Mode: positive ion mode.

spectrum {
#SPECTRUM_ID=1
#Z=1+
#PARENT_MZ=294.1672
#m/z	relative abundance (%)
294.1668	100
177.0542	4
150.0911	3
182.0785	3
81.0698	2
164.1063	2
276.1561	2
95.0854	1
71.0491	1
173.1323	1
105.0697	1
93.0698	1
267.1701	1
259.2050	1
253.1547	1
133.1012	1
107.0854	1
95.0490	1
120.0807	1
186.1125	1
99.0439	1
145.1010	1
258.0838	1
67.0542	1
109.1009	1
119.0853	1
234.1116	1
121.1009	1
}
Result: The ion is C14H25NNaO4+. Another ion of the same compound would help confirm this. (p = 0.97). It comes off at 3.7 min.
Fragment ions: 294.1668: precursor | 276.1561: C14H23NNaO3+ loss of H2O | 186.1125: C9H16NO3+ loss of C5H9NaO | 182.0785: C7H13NNaO3+ loss of C7H12O | 173.1323: C13H17+ loss of CH8NNaO4 | 164.1063: C10H14NO+ loss of C4H11NaO3 | 150.0911: C9H12NO+ loss of C5H13NaO3 | 145.1010: C11H13+ loss of C3H12NNaO4 | 133.1012: C10H13+ loss of C4H12NNaO4 | 120.0807: C8H10N+ loss of C6H15NaO4 | 119.0853: C9H11+ loss of C5H14NNaO4 | 109.1009: C8H13+ loss of C6H12NNaO4 | 107.0854: C8H11+ loss of C6H14NNaO4 | 105.0697: C8H9+ loss of C6H16NNaO4 | 99.0439: C5H7O2+ loss of C9H18NNaO2 | 95.0854: C7H11+ loss of C7H14NNaO4 | 95.0490: C6H7O+ loss of C8H18NNaO3 | 93.0698: C7H9+ | 81.0698: C6H9+ | 71.0491: C4H7O+ | 67.0542: C5H7+

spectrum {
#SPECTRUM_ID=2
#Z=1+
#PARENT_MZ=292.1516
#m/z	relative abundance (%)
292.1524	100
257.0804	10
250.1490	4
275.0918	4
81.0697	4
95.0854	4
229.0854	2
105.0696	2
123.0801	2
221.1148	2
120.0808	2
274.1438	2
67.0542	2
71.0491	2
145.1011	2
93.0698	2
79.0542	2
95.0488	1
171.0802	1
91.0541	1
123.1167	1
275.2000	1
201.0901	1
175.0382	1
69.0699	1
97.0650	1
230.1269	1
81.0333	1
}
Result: The ion is C14H23NNaO4+. Another ion of the same compound would help confirm this. (p = 0.90). It comes off at 3.7 min.
Fragment ions: 292.1524: precursor | 230.1269: C13H19NaO2+• | 221.1148: C11H18NaO3+ loss of C3H5NO | 201.0901: C13H13O2+ loss of CH10NNaO2 | 171.0802: C12H11O+ loss of C2H12NNaO3 | 145.1011: C11H13+ loss of C3H10NNaO4 | 123.1167: C9H15+ loss of C5H8NNaO4 | 123.0801: C8H11O+ loss of C6H12NNaO3 | 120.0808: C8H10N+ loss of C6H13NaO4 | 105.0696: C8H9+ loss of C6H14NNaO4 | 97.0650: C6H9O+ loss of C8H14NNaO3 | 95.0854: C7H11+ loss of C7H12NNaO4 | 95.0488: C6H7O+ loss of C8H16NNaO3 | 93.0698: C7H9+ loss of C7H14NNaO4 | 91.0541: C7H7+ | 81.0697: C6H9+ | 81.0333: C5H5O+ | 79.0542: C6H7+ | 71.0491: C4H7O+ | 69.0699: C5H9+ | 67.0542: C5H7+

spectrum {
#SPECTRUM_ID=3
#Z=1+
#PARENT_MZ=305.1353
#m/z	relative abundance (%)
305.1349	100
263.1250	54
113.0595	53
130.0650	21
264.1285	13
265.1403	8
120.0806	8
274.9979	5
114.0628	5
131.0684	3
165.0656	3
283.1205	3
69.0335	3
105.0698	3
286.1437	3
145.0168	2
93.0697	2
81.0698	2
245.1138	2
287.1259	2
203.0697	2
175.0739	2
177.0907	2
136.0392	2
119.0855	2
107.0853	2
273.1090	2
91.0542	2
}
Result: Mass differences fit C2H2O to 263.1250. Low-mass fragments fit 130.0650 C9H8N+, 120.0806 C8H10N+, 113.0595 C6H9O2+, 105.0698 C8H9+, 69.0335 C4H5O+. Possible markers: 130.0650 (indole methylene). It comes off at 3.7 min.

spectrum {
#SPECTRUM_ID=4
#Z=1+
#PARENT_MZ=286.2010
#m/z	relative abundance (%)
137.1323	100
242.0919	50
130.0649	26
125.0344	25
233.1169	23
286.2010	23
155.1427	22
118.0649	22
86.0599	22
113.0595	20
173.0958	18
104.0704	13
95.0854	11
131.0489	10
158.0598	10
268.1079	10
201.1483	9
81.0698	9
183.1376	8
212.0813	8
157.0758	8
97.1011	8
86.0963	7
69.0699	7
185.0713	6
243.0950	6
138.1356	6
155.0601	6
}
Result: Ion formula probably C15H28NO4+. (p = 0.65). It comes off at 3.7 min.
Fragment ions: 286.2010: precursor | 201.1483: C11H21O3+ loss of C4H7NO | 183.1376: C11H19O2+ loss of C4H9NO2 | 173.0958: C12H13O+ loss of C3H15NO3 | 155.1427: C10H19O+ loss of C5H9NO3 | 137.1323: C10H17+ loss of C5H11NO4 | 131.0489: C9H7O+ loss of C6H21NO3 | 130.0649: C9H8N+ loss of C6H20O4 | 118.0649: C8H8N+ loss of C7H20O4 | 113.0595: C6H9O2+ loss of C9H19NO2 | 104.0704: C4H10NO2+ loss of C11H18O2 | 97.1011: C7H13+ loss of C8H15NO4 | 95.0854: C7H11+ loss of C8H17NO4 | 86.0963: C5H12N+ | 86.0599: C4H8NO+ | 81.0698: C6H9+ | 69.0699: C5H9+

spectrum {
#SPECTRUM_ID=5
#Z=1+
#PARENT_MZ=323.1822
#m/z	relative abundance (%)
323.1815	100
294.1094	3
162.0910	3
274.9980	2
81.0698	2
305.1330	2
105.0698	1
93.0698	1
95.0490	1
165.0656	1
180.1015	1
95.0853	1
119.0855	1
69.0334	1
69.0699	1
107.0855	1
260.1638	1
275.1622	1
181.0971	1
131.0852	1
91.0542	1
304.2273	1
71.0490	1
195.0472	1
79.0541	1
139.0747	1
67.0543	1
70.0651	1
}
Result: Low-mass fragments fit 131.0852 C10H11+, 119.0855 C9H11+, 107.0855 C8H11+, 105.0698 C8H9+, 95.0853 C7H11+, 95.0490 C6H7O+, 93.0698 C7H9+, 91.0542 C7H7+, 81.0698 C6H9+, 79.0541 C6H7+, 71.0490 C4H7O+, 70.0651 C4H8N+, 69.0699 C5H9+, 69.0334 C4H5O+, 67.0543 C5H7+. Possible markers: 91.0542 (benzyl or tropylium), 70.0651 (proline immonium). It comes off at 3.7 min.

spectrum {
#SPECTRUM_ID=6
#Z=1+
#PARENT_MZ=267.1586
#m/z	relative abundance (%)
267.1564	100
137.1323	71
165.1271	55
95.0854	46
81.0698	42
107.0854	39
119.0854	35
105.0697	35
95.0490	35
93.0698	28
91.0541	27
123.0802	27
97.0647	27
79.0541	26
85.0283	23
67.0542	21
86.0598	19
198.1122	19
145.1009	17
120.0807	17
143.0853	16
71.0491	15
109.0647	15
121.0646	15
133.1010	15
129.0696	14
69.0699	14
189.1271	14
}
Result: Low-mass fragments fit 165.1271 C11H17O+, 145.1009 C11H13+, 137.1323 C10H17+, 133.1010 C10H13+, 123.0802 C8H11O+, 121.0646 C8H9O+, 120.0807 C8H10N+, 119.0854 C9H11+, 109.0647 C7H9O+, 107.0854 C8H11+, 105.0697 C8H9+, 97.0647 C6H9O+, 95.0854 C7H11+, 95.0490 C6H7O+, 93.0698 C7H9+, 91.0541 C7H7+, 86.0598 C4H8NO+, 85.0283 C4H5O2+, 81.0698 C6H9+, 79.0541 C6H7+, 71.0491 C4H7O+, 69.0699 C5H9+, 67.0542 C5H7+. Possible markers: 120.0807 (phenylalanine immonium), 91.0541 (benzyl or tropylium). It comes off at 3.8 min.

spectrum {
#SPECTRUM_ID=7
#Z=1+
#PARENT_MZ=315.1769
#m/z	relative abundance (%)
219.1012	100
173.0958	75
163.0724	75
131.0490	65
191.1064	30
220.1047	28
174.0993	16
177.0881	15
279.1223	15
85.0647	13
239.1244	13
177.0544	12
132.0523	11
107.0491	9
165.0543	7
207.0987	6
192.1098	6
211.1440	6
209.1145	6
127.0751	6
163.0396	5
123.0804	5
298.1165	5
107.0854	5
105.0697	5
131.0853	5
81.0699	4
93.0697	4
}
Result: Ion formula probably C12H23N6O4+. Another ion of the same compound would help confirm this. It comes off at 3.8 min.

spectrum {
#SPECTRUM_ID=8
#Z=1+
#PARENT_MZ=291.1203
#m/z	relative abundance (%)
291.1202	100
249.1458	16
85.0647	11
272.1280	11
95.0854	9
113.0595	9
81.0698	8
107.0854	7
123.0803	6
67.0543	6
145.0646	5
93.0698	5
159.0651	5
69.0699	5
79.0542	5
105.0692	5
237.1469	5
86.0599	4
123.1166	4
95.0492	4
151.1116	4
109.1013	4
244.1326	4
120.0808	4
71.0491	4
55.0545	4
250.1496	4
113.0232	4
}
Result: Low-mass fragments fit 159.0651 C7H11O4+, 151.1116 C10H15O+, 123.1166 C9H15+, 123.0803 C8H11O+, 120.0808 C8H10N+, 113.0595 C6H9O2+, 113.0232 C5H5O3+, 109.1013 C8H13+, 107.0854 C8H11+, 105.0692 C8H9+, 95.0854 C7H11+, 95.0492 C6H7O+, 93.0698 C7H9+, 86.0599 C4H8NO+, 85.0647 C5H9O+, 81.0698 C6H9+, 79.0542 C6H7+, 71.0491 C4H7O+, 69.0699 C5H9+, 67.0543 C5H7+, 55.0545 C4H7+. Possible markers: 120.0808 (phenylalanine immonium). It comes off at 3.8 min.

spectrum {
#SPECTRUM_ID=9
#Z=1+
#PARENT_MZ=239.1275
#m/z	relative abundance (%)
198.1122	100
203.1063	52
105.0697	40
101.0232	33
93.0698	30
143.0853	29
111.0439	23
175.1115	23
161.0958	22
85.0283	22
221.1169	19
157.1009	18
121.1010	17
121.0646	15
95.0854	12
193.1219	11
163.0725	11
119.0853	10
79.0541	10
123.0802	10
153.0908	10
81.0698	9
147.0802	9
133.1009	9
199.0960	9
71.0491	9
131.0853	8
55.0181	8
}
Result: C13H19O4+; most likely C13H18O4 as [M+H]+. No structure assigned. (p = 0.81). It comes off at 3.8 min.
Fragment ions: 221.1169: C13H17O3+ loss of H2O | 203.1063: C13H15O2+ loss of 2 H2O | 199.0960: C10H15O4+ loss of C3H4 | 193.1219: C12H17O2+ loss of CH2O2 | 175.1115: C12H15O+ loss of CH2O2 + H2O | 161.0958: C11H13O+ loss of C2H6O3 | 157.1009: C12H13+ loss of CH6O4 | 153.0908: C9H13O2+ loss of C4H6O2 | 147.0802: C10H11O+ loss of C3H8O3 | 143.0853: C11H11+ loss of C2H8O4 | 133.1009: C10H13+ loss of C3H6O4 | 131.0853: C10H11+ loss of C3H8O4 | 123.0802: C8H11O+ loss of C5H8O3 | 121.0646: C8H9O+ loss of C5H10O3 | 119.0853: C9H11+ loss of C4H8O4 | 111.0439: C6H7O2+ loss of C7H12O2 | 105.0697: C8H9+ loss of C5H10O4 | 101.0232: C4H5O3+ loss of C9H14O | 95.0854: C7H11+ loss of C6H8O4 | 93.0698: C7H9+ loss of C6H10O4 | 85.0283: C4H5O2+ loss of C9H14O2 | 81.0698: C6H9+ loss of C7H10O4 | 79.0541: C6H7+ loss of C7H12O4 | 71.0491: C4H7O+ loss of C9H12O3 | 55.0181: C3H3O+ loss of C10H16O3

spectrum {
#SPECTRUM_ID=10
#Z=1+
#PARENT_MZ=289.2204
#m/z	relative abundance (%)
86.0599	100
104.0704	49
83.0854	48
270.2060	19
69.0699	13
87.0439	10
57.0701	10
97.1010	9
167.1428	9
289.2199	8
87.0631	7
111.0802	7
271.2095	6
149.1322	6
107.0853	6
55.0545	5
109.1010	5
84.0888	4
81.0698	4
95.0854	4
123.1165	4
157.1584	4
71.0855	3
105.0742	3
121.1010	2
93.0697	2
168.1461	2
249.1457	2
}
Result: Low-mass fragments fit 97.1010 C7H13+, 87.0439 C4H7O2+, 86.0599 C4H8NO+, 83.0854 C6H11+, 69.0699 C5H9+, 57.0701 C4H9+. It comes off at 3.8 min.

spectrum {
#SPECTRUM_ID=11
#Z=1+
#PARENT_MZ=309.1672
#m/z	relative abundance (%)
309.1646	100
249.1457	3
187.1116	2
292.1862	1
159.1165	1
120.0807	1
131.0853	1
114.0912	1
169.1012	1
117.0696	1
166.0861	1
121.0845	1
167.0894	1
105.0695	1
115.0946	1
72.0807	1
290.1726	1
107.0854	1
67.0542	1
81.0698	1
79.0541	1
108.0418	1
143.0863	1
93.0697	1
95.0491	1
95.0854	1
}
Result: Mass differences fit C2H4O2 to 249.1457. Low-mass fragments fit 169.1012 C13H13+, 159.1165 C12H15+, 131.0853 C10H11+, 120.0807 C8H10N+, 117.0696 C9H9+, 114.0912 C6H12NO+, 107.0854 C8H11+, 105.0695 C8H9+, 95.0854 C7H11+, 95.0491 C6H7O+, 93.0697 C7H9+, 81.0698 C6H9+, 79.0541 C6H7+, 72.0807 C4H10N+, 67.0542 C5H7+. Possible markers: 120.0807 (phenylalanine immonium). It comes off at 3.8 min.

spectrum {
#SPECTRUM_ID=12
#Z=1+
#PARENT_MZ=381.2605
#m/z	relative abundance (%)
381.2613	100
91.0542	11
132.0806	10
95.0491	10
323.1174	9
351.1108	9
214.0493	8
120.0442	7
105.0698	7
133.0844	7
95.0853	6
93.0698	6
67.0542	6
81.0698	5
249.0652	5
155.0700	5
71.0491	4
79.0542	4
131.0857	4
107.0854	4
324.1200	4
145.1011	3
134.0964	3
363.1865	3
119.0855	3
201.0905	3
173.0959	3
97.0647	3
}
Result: Ion formula probably C20H38NaO5+. This scan alone may not settle the call. (p = 0.68). It comes off at 3.8 min.
Fragment ions: 381.2613: precursor | 173.0959: C12H13O+ | 155.0700: C8H11O3+ | 145.1011: C11H13+ | 131.0857: C10H11+ | 119.0855: C9H11+ | 107.0854: C8H11+ | 105.0698: C8H9+ | 97.0647: C6H9O+ | 95.0853: C7H11+ | 95.0491: C6H7O+ | 93.0698: C7H9+ | 91.0542: C7H7+ | 81.0698: C6H9+ | 79.0542: C6H7+ | 71.0491: C4H7O+ | 67.0542: C5H7+

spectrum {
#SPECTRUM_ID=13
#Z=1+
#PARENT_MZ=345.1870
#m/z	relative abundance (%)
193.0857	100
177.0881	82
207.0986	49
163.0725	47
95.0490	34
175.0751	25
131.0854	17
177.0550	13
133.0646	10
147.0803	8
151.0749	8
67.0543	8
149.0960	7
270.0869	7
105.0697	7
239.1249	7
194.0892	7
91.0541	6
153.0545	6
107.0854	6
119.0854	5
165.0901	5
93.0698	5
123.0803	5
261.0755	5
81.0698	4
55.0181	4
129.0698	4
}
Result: Ion formula probably C15H30NaO7+. Another ion of the same compound would help confirm this. (p = 0.66). It comes off at 3.8 min.
Fragment ions: 239.1249: C11H20NaO4+ loss of C4H10O3 | 175.0751: C11H11O2+ loss of C4H19NaO5 | 165.0901: C10H13O2+ loss of C5H17NaO5 | 153.0545: C8H9O3+ loss of C7H21NaO4 | 151.0749: C9H11O2+ loss of C6H19NaO5 | 149.0960: C10H13O+ loss of C5H17NaO6 | 147.0803: C10H11O+ loss of C5H19NaO6 | 133.0646: C9H9O+ | 131.0854: C10H11+ | 123.0803: C8H11O+ | 119.0854: C9H11+ | 107.0854: C8H11+ | 105.0697: C8H9+ | 95.0490: C6H7O+ | 93.0698: C7H9+ | 91.0541: C7H7+ | 81.0698: C6H9+ | 67.0543: C5H7+ | 55.0181: C3H3O+

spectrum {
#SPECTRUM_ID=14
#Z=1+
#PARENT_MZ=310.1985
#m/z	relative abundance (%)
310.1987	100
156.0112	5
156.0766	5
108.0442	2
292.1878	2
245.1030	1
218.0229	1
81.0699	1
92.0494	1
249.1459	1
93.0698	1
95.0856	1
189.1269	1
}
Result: Ion formula probably C15H29NNaO4+. Another ion of the same compound would help confirm this. It comes off at 3.8 min.

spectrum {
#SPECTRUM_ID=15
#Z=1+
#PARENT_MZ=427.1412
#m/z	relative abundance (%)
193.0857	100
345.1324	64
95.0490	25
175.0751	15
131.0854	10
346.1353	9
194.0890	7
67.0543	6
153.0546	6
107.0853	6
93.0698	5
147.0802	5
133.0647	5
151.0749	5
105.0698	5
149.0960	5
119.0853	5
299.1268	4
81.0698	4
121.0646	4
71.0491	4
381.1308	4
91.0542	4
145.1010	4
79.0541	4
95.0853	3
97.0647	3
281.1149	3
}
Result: Formula candidates: C20H27O8S+ (score 0.38, explains 91%). Low-mass fragments fit 153.0546 C8H9O3+, 131.0854 C10H11+, 107.0853 C8H11+, 95.0490 C6H7O+, 93.0698 C7H9+, 67.0543 C5H7+. It comes off at 3.9 min.

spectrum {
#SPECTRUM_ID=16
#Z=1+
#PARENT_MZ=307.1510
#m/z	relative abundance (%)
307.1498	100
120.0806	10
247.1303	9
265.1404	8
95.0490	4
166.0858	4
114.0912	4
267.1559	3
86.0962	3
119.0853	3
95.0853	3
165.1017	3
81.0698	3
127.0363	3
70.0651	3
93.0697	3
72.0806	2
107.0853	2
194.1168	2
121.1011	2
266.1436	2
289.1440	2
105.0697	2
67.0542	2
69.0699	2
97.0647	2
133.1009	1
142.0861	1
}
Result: Formula candidates: C13H19N6O3+ (score 0.67, explains 96%). The first would be C13H18N6O3 as [M+H]+. Assuming C13H19N6O3+: assigned ions: 265.1404 C11H17N6O2+, 247.1303 C11H15N6O+, 166.0858 C9H12NO2+, 165.1017 C9H13N2O+, 142.0861 C7H12NO2+, 120.0806 C8H10N+, 119.0853 C9H11+, 114.0912 C6H12NO+, 107.0853 C8H11+, 105.0697 C8H9+, 97.0647 C6H9O+, 95.0853 C7H11+, 95.0490 C6H7O+, 93.0697 C7H9+, 86.0962 C5H12N+, 81.0698 C6H9+, 72.0806 C4H10N+, 70.0651 C4H8N+, 69.0699 C5H9+, 67.0542 C5H7+. Mass differences fit C2H2O to 265.1404, C2H4O2 to 247.1303. It comes off at 3.9 min.

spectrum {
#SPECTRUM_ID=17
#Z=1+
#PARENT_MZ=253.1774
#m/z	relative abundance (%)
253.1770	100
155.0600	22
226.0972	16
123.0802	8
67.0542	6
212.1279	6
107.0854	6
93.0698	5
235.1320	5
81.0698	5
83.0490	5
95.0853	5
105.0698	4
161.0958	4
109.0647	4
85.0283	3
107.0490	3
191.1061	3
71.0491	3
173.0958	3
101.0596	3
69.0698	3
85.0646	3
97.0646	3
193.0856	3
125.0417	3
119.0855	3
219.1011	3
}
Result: C13H26NaO3+; most likely C13H26O3 as [M+Na]+. No structure assigned. Another ion of the same compound would help confirm this. (p = 0.70). It comes off at 3.9 min.
Fragment ions: 253.1770: precursor | 123.0802: C8H11O+ loss of C5H15NaO2 | 119.0855: C9H11+ loss of C4H15NaO3 | 109.0647: C7H9O+ loss of C6H17NaO2 | 107.0854: C8H11+ loss of C5H15NaO3 | 105.0698: C8H9+ loss of C5H17NaO3 | 101.0596: C5H9O2+ loss of C8H17NaO | 97.0646: C6H9O+ loss of C7H17NaO2 | 95.0853: C7H11+ loss of C6H15NaO3 | 93.0698: C7H9+ loss of C6H17NaO3 | 85.0646: C5H9O+ loss of C8H17NaO2 | 85.0283: C4H5O2+ loss of C9H21NaO | 83.0490: C5H7O+ loss of C8H19NaO2 | 81.0698: C6H9+ loss of C7H17NaO3 | 71.0491: C4H7O+ loss of C9H19NaO2 | 69.0698: C5H9+ loss of C8H17NaO3 | 67.0542: C5H7+ loss of C8H19NaO3

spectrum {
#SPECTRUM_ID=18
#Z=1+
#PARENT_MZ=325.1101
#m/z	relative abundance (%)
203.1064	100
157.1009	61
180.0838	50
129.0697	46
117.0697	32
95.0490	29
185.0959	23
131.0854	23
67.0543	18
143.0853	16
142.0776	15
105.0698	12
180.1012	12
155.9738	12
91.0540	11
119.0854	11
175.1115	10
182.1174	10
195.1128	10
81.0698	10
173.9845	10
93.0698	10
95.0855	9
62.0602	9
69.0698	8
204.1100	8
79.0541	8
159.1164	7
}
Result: Ion formula probably C16H21O5S+. This scan alone may not settle the call. (p = 0.70). It comes off at 3.9 min.
Fragment ions: 203.1064: C13H15O2+ loss of C3H6O3S | 185.0959: C13H13O+ loss of C3H8O4S | 175.1115: C12H15O+ loss of C4H6O4S | 159.1164: C12H15+ loss of C4H6O5S | 157.1009: C12H13+ loss of C4H8O5S | 143.0853: C11H11+ loss of C5H10O5S | 142.0776: C11H10+• | 131.0854: C10H11+ loss of C6H10O5S | 129.0697: C10H9+ loss of C6H12O5S | 119.0854: C9H11+ | 117.0697: C9H9+ | 105.0698: C8H9+ | 95.0855: C7H11+ | 95.0490: C6H7O+ | 93.0698: C7H9+ | 91.0540: C7H7+ | 81.0698: C6H9+ | 79.0541: C6H7+ | 69.0698: C5H9+ | 67.0543: C5H7+

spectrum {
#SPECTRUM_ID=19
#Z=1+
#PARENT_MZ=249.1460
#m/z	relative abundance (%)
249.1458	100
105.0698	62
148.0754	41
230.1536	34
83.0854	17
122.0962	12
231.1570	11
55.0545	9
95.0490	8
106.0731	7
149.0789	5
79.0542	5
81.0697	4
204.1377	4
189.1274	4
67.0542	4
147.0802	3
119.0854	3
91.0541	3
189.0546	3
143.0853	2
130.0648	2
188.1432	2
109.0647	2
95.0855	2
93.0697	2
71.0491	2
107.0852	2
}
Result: Ion formula probably C13H22NaO3+. Another ion of the same compound would help confirm this. It comes off at 4.0 min.

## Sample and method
Organism: Alternaria
Instrument: Q Exactive
This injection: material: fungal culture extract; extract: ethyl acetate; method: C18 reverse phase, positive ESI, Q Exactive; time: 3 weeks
Project: Chemical and Genetic Fungal Diversity
Keywords: LCMS, ALTERNARIA
Repository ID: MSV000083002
